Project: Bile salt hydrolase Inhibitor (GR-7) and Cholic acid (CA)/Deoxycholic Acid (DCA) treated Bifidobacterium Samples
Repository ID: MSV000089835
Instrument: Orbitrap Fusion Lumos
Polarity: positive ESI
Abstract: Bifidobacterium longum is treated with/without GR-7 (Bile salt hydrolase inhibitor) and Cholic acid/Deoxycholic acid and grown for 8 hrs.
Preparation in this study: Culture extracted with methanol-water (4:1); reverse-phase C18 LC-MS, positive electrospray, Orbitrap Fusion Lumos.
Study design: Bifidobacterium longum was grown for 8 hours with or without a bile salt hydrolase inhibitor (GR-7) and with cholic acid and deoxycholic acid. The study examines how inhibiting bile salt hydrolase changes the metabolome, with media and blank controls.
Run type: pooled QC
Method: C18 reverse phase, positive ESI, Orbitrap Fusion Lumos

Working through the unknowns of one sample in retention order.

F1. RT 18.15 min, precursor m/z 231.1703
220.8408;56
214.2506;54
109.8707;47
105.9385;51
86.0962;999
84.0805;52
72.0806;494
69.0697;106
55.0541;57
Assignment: Tentatively H-Ile-Val-OH, CCC(C)C(N)C(=O)NC(C(=O)O)C(C)C or a related isomer (C11H22N2O3, [M+H]+). Likely class: Carboxylic acids and derivatives.
Candidates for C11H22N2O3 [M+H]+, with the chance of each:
- H-Ile-Val-OH, CCC(C)C(N)C(=O)NC(C(=O)O)C(C)C 0.25
- Leucylvaline, CC(C)CC(N)C(=O)NC(C(=O)O)C(C)C 0.06
- not listed 0.69
Assigned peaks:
- 86.0962 = C5H12N+ loss of C6H11NO3
- 84.0805 = C5H10N+ loss of C6H13NO3
- 72.0806 = C4H10N+ loss of C7H13NO3
- 69.0697 = C5H9+ loss of C6H14N2O3
- 55.0541 = C4H7+ loss of C7H16N2O3

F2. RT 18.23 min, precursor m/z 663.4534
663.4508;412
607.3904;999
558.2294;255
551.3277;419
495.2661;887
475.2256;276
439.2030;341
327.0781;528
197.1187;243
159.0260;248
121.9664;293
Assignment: [M+H]+ of C42H63O4P; probably Tris(2,4-di-tert-butylphenyl)phosphate, CC(C)(C)c1ccc(OP(=O)(Oc2ccc(C(C)(C)C)cc2C(C)(C)C)Oc2ccc(C(C)(C)C)cc2C(C)(C)C)c(C(C)(C)C)c1 or a near isomer.
Candidates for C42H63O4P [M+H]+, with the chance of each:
- Tris(2,4-di-tert-butylphenyl)phosphate, CC(C)(C)c1ccc(OP(=O)(Oc2ccc(C(C)(C)C)cc2C(C)(C)C)Oc2ccc(C(C)(C)C)cc2C(C)(C)C)c(C(C)(C)C)c1 0.44
- not listed 0.56
Assigned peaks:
- 663.4508 = precursor
- 607.3904 = C38H56O4P+ loss of C4H8
- 551.3277 = C34H48O4P+ loss of C8H16
- 495.2661 = C30H40O4P+ loss of C12H24
- 439.2030 = C26H32O4P+
- 327.0781 = C18H16O4P+

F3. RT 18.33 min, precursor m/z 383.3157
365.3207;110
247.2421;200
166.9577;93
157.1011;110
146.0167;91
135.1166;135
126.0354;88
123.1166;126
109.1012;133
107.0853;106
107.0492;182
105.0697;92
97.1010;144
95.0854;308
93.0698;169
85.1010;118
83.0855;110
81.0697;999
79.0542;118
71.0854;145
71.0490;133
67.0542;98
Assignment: Ion C23H43O4+, likely [M+H]+ of C23H42O4; structure open.
Assigned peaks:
- 247.2421 = C18H31+ loss of C5H12O4
- 157.1011 = C12H13+
- 135.1166 = C10H15+
- 123.1166 = C9H15+
- 109.1012 = C8H13+
- 107.0853 = C8H11+
- 107.0492 = C7H7O+
- 105.0697 = C8H9+
- 97.1010 = C7H13+
- 95.0854 = C7H11+
- 93.0698 = C7H9+
- 85.1010 = C6H13+
- 83.0855 = C6H11+
- 81.0697 = C6H9+
- 79.0542 = C6H7+
- 71.0854 = C5H11+
- 71.0490 = C4H7O+
- 67.0542 = C5H7+

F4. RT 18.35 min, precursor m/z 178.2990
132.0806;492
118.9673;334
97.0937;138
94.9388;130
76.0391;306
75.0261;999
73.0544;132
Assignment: Formula: undetermined. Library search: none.

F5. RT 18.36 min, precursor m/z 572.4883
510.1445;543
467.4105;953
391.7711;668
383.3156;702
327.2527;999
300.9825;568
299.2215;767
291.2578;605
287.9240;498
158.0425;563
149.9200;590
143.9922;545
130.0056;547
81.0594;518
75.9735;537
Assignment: Tentative composition C33H66NO6+.

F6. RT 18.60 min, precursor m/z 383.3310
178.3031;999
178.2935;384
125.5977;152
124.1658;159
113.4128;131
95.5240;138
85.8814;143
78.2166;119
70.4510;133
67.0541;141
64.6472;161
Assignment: The ion is C27H43O+. A better scan would help confirm this. Some main peaks are unassigned, so the spectrum may be mixed.

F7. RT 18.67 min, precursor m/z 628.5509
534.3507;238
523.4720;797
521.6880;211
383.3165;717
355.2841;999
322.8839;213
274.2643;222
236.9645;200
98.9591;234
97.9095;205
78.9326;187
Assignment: The ion is C37H74NO6+. A better scan would help confirm this.

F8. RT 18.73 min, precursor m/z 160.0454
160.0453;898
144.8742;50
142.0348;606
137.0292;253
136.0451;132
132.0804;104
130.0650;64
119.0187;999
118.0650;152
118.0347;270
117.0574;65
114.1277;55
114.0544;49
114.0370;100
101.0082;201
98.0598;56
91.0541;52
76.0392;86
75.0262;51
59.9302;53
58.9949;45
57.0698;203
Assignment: Likely magnesium adduct ion: MgC4H10NO4+. A better scan would help confirm this.

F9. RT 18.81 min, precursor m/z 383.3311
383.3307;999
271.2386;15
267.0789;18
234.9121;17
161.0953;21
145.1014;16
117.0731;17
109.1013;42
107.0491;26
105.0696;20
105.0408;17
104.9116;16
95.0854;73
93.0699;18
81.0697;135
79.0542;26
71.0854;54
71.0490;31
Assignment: Ion C27H43O+, likely [M+H]+ of C27H42O; structure open.
Candidates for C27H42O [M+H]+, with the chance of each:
- 3,5-cholestadien-7-one, CC(C)CCCC(C)C1CCC2C3C(=O)C=C4C=CCCC4(C)C3CCC12C 0.27
- CC(C)CCCC(C)C1CCC2C3=CC=C4CC(=O)CCC4(C)C3CCC21C 0.15
- not listed 0.58
Assigned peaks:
- 383.3307 = precursor
- 161.0953 = C11H13O+
- 145.1014 = C11H13+
- 109.1013 = C8H13+
- 107.0491 = C7H7O+
- 105.0696 = C8H9+
- 95.0854 = C7H11+
- 93.0699 = C7H9+
- 81.0697 = C6H9+
- 79.0542 = C6H7+
- 71.0854 = C5H11+
- 71.0490 = C4H7O+

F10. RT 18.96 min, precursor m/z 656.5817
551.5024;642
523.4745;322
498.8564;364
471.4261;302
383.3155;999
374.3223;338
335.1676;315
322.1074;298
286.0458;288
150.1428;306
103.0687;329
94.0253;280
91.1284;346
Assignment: Tentative composition C39H78NO6+.

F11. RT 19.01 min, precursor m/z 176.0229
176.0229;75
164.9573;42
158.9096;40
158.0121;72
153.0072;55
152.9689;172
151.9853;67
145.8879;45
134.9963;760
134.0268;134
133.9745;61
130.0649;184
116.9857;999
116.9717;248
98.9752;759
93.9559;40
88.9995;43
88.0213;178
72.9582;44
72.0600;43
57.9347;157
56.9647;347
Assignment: Reads as inorganic or metal-containing ion.

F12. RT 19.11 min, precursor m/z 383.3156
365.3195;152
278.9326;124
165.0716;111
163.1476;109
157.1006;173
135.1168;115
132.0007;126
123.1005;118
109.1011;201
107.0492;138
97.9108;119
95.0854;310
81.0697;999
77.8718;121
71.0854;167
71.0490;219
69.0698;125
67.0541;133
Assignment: Ion C23H43O4+, likely [M+H]+ of C23H42O4; structure open.
Assigned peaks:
- 163.1476 = C12H19+
- 157.1006 = C12H13+
- 135.1168 = C10H15+
- 109.1011 = C8H13+
- 107.0492 = C7H7O+
- 95.0854 = C7H11+
- 81.0697 = C6H9+
- 71.0854 = C5H11+
- 71.0490 = C4H7O+
- 69.0698 = C5H9+
- 67.0541 = C5H7+

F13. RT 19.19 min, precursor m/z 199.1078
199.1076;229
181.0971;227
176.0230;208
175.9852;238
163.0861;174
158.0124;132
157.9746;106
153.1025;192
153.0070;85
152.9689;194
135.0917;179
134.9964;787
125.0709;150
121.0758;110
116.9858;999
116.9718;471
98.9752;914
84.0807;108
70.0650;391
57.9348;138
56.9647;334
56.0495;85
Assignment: Tentative composition C9H15N2O3+. This spectrum alone may not be enough to confirm it. Some main peaks are unassigned, so the spectrum may be mixed.

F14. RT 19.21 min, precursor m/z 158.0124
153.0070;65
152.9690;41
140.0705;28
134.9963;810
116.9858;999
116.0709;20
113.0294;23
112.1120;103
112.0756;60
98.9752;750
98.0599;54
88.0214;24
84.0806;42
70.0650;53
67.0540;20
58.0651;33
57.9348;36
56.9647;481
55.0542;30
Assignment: Likely calcium adduct ion: CaC4H8NO3+.

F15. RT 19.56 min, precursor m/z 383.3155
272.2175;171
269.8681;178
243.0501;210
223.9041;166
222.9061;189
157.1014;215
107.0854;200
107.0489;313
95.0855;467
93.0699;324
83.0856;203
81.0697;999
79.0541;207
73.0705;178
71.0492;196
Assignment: Tentative composition C23H43O4+. Possibly formed in the source.
Assigned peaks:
- 157.1014 = C12H13+
- 107.0854 = C8H11+
- 107.0489 = C7H7O+
- 95.0855 = C7H11+
- 93.0699 = C7H9+
- 83.0856 = C6H11+
- 81.0697 = C6H9+
- 79.0541 = C6H7+
- 71.0492 = C4H7O+
